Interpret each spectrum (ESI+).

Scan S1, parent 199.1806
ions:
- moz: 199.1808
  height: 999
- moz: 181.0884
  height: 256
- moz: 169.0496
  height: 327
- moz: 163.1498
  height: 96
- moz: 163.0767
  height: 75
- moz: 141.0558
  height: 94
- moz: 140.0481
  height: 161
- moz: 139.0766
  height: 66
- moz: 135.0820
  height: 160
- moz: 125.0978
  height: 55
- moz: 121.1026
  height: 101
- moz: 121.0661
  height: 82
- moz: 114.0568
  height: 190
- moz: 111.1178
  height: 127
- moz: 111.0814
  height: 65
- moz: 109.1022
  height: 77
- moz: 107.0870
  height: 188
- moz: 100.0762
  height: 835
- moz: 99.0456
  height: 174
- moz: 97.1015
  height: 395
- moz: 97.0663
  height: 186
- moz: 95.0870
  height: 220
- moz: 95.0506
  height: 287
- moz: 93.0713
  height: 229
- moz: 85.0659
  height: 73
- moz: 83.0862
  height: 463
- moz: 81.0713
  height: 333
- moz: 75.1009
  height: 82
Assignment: Tentative composition C11H23N2O+. This spectrum alone may not be enough to confirm it. RT 15 s.

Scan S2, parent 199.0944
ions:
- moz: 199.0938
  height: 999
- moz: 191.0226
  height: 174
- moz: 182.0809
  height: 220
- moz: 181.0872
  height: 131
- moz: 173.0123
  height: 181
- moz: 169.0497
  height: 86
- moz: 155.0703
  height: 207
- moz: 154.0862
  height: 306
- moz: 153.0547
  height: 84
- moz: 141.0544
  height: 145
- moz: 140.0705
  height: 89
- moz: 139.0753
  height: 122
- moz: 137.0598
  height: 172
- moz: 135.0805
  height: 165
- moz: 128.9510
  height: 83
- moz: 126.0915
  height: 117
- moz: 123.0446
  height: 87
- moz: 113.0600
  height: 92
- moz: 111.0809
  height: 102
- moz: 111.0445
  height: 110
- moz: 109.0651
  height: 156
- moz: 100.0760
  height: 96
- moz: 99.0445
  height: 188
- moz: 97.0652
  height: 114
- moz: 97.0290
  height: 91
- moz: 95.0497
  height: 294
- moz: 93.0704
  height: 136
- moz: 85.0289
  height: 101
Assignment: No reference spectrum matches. No formula scored well. Fragments with one fitting formula: 155.0703 C8H11O3+, 153.0547 C8H9O3+, 140.0705 C7H10NO2+, 126.0915 C7H12NO+, 123.0446 C7H7O2+. RT 32 s.

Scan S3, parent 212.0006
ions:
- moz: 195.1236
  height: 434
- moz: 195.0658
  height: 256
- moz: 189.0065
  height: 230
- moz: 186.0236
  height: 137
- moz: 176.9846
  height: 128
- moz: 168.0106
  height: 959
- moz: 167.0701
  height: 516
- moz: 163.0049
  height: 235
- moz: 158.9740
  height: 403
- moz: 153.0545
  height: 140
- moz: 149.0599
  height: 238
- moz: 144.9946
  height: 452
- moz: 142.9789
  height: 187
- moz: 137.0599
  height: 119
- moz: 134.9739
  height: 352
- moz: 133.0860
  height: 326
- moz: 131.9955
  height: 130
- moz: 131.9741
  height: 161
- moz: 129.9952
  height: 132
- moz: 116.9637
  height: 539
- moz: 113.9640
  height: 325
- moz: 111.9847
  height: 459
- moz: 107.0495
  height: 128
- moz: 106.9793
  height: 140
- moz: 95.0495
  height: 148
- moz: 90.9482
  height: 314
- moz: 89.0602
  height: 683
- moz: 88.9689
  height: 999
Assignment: Probably not a sample metabolite as such: iron adduct ion, FeC7H10NO3+. (p = 0.93). RT 34 s.

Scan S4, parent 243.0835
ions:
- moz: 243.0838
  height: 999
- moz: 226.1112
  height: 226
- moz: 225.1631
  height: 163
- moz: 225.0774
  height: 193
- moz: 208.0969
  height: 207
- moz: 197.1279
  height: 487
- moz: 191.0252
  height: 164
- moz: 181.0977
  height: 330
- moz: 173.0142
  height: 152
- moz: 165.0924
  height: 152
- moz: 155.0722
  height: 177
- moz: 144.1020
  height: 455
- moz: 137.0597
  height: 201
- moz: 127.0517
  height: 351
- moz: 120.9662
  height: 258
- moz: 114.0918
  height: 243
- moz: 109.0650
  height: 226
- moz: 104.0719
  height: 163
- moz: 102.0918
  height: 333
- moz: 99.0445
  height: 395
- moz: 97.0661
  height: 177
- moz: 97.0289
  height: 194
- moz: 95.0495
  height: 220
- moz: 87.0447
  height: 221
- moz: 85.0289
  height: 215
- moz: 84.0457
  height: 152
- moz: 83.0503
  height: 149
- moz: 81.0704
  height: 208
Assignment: Tentative composition C9H16NaO6+. This ion alone may not settle the call. RT 33 s.

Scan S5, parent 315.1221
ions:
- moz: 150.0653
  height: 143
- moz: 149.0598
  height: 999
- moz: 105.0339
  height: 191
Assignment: [M+H]+ of C18H18O5; probably Diethylene glycol dibenzoate, O=C(OCCOCCOC(=O)c1ccccc1)c1ccccc1 or a near isomer. (p = 0.89). RT 11 s.
Candidates for C18H18O5 [M+H]+, with the chance of each: Diethylene glycol dibenzoate, O=C(OCCOCCOC(=O)c1ccccc1)c1ccccc1 (42%) | other (58%)
Assigned peaks: 105.0339 C7H5O+ | 149.0598 C9H9O2+ (C9H10O3 lost)

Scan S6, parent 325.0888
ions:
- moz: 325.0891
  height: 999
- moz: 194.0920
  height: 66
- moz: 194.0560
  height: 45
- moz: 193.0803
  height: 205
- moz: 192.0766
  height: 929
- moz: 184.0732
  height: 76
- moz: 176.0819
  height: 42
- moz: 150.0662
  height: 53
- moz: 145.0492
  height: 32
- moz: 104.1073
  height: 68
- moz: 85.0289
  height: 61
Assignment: Tentative composition C13H18NaO8+. (p = 0.85). RT 33 s.
Assigned peaks: 85.0289 C4H5O2+ | 325.0891 precursor

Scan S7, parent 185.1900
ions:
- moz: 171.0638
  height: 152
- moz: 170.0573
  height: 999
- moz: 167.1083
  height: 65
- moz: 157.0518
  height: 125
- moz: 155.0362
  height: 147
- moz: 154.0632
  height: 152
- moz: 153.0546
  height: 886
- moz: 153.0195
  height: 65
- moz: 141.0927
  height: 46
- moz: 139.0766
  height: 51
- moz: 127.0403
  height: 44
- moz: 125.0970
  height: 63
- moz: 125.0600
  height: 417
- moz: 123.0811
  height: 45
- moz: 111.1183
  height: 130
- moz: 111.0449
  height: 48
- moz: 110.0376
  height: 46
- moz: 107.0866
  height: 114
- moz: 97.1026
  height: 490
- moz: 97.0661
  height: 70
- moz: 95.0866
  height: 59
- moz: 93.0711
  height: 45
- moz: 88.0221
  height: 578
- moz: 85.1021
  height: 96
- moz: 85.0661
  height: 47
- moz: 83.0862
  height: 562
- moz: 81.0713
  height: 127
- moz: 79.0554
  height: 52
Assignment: C12H25O+; most likely C12H24O as [M+H]+. No structure assigned. Some main peaks are unassigned, so the spectrum may be mixed. RT 13 s.

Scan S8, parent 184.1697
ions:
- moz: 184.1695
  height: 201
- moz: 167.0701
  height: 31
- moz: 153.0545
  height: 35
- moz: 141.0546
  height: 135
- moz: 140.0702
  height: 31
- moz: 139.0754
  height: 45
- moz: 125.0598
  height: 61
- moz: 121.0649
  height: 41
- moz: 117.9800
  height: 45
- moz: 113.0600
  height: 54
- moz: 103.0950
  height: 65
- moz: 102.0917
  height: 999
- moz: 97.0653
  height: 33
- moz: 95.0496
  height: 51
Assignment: C11H22NO+; most likely C11H21NO as [M+H]+. No structure assigned. (p = 0.75). RT 35 s.
Assigned peaks: 95.0496 C6H7O+ (C5H15N lost) | 102.0917 C5H12NO+ (C6H10 lost) | 184.1695 precursor

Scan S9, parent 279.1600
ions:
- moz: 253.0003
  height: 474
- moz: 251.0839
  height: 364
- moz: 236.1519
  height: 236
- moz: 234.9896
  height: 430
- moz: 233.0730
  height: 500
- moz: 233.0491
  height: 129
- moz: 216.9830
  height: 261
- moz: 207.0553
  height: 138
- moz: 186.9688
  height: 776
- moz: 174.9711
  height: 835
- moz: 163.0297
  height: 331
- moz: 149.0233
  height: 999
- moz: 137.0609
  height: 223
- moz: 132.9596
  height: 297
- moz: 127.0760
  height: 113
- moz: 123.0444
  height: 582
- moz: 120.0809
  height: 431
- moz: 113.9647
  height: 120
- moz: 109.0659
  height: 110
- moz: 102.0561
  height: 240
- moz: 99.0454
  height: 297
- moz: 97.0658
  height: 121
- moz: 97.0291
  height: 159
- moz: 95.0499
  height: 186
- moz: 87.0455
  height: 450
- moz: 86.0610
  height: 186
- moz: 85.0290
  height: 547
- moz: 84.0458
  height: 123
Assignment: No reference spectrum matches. No formula scored well. Fragments with one fitting formula: 127.0760 C7H11O2+, 123.0444 C7H7O2+, 120.0809 C8H10N+, 97.0291 C5H5O2+, 95.0499 C6H7O+, 85.0290 C4H5O2+. RT 31 s.

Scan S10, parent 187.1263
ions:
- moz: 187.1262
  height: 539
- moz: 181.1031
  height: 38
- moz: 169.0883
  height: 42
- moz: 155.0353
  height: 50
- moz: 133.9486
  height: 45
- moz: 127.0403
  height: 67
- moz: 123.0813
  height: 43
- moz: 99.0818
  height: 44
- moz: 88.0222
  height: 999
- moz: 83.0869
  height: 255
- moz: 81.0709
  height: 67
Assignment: Tentatively 3-cyclohexyl-1,1-dimethylthiourea, CN(C)C(=S)NC1CCCCC1 (C9H18N2S, [M+H]+). (p = 0.63). RT 25 s.
Candidates for C9H18N2S [M+H]+, with the chance of each: 3-cyclohexyl-1,1-dimethylthiourea, CN(C)C(=S)NC1CCCCC1 (63%) | other (37%)
Assigned peaks: 81.0709 C6H9+ (C3H10N2S lost) | 88.0222 C3H6NS+ (C6H13N lost) | 187.1262 precursor

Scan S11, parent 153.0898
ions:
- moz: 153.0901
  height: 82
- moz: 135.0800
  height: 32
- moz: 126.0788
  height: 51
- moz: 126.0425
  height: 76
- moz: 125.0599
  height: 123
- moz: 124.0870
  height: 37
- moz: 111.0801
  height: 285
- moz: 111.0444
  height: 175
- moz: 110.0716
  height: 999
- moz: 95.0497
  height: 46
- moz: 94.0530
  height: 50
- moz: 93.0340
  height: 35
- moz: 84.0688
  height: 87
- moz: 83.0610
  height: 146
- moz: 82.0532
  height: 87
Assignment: C9H13O2+; most likely C9H12O2 as [M+H]+. No structure assigned. RT 4 s.

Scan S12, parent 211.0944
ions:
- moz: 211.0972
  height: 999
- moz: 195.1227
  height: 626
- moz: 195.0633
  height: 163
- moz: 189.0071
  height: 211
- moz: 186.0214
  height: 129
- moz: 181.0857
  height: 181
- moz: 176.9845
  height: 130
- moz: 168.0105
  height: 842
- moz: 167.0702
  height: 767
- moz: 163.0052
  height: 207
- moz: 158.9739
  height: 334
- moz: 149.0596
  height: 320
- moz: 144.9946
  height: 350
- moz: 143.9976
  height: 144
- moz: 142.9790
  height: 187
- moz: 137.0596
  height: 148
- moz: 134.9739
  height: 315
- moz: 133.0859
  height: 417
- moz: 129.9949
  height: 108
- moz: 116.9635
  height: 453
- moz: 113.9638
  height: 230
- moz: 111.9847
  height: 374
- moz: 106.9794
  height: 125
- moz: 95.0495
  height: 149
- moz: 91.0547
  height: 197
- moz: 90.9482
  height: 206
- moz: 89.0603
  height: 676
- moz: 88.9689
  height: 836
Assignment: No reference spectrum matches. No formula scored well. Fragments with one fitting formula: 89.0603 C4H9O2+. RT 34 s.

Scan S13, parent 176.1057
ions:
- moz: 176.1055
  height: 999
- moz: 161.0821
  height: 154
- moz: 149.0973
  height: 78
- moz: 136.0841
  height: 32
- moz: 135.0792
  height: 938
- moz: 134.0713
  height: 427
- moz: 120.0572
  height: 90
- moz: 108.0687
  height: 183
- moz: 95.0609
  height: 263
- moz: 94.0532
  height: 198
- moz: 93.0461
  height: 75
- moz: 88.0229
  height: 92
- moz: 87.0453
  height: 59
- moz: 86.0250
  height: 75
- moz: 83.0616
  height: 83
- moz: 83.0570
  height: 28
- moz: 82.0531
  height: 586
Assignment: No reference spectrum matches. No formula scored well. Fragments with one fitting formula: 134.0713 C7H8N3+. RT 4 s.

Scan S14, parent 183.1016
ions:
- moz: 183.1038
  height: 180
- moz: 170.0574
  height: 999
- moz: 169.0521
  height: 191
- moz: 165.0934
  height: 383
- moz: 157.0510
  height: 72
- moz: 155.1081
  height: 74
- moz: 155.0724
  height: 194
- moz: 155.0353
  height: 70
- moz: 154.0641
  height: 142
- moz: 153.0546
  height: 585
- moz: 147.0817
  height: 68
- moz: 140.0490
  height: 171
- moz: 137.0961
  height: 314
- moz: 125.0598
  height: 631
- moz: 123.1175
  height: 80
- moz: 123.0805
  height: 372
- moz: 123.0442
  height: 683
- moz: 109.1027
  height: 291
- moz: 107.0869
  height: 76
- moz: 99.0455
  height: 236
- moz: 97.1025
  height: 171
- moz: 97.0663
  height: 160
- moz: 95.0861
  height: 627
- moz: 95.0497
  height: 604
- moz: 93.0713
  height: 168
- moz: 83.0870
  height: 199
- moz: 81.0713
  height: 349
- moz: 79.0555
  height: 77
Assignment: Tentative composition C10H15O3+. This spectrum alone may not be enough to confirm it. (p = 0.71). RT 12 s.
Assigned peaks: 95.0497 C6H7O+ (C4H8O2 lost) | 95.0861 C7H11+ (C3H4O3 lost) | 123.0442 C7H7O2+ (C3H8O lost) | 123.0805 C8H11O+ (C2H4O2 lost) | 125.0598 C7H9O2+ (C3H6O lost) | 137.0961 C9H13O+ (CH2O2 lost) | 153.0546 C8H9O3+ (C2H6 lost) | 183.1038 precursor

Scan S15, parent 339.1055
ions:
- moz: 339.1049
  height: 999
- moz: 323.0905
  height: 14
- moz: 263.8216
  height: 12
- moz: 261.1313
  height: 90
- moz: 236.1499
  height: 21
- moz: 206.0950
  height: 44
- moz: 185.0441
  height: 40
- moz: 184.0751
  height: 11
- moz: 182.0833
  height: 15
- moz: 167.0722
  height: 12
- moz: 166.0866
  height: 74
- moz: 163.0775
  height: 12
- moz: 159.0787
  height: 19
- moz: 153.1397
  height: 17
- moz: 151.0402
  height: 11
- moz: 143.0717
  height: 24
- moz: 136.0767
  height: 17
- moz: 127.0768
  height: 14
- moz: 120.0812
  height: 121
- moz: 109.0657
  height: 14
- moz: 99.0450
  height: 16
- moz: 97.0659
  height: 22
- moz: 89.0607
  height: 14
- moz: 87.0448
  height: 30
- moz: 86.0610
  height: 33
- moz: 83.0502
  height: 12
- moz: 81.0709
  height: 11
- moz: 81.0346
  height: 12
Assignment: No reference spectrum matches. No formula scored well. Fragments with one fitting formula: 120.0812 C8H10N+, 87.0448 C4H7O2+. RT 36 s.

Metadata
Organism listed for the study: Homo sapiens
Acquired on: Q Exactive
Preparation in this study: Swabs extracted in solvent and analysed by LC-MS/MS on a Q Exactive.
Material: car surface swab
Area: passenger
Title: MS Group 3 through 3
Repository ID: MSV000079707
